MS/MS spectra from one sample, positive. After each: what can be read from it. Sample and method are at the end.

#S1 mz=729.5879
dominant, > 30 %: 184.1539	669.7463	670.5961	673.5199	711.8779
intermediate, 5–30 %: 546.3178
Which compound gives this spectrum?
Ion formula probably C41H82N2O6P+. A better scan would help confirm this. It comes off at 50.5 min.

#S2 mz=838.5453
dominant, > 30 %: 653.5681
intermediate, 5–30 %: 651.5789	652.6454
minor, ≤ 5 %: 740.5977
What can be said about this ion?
Ion formula probably C46H79NO10P+. What was isolated is the M+2 isotope of that ion. It comes off at 50.6 min.

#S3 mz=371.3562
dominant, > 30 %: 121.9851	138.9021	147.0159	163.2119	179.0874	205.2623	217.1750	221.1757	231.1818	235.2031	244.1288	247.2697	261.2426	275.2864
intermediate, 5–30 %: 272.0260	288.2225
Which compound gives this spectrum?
Ion formula probably C27H45+. What was isolated is the M+2 isotope of that ion. It comes off at 50.9 min.

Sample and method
Organism or sample type: Mus musculus
Mass spectrometer: LTQ Orbitrap Velos
Preparation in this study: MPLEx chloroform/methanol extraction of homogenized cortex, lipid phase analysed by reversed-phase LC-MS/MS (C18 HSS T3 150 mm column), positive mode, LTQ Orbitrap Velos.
Run details: time: 4 days; extract: MPLEx chloroform/methanol, lipid phase; material: brain cortex; method: LC-MS/MS lipidomics, positive mode, C18 150 mm; strain: C57BL/6J; treatment: mock (PBS)
Dataset: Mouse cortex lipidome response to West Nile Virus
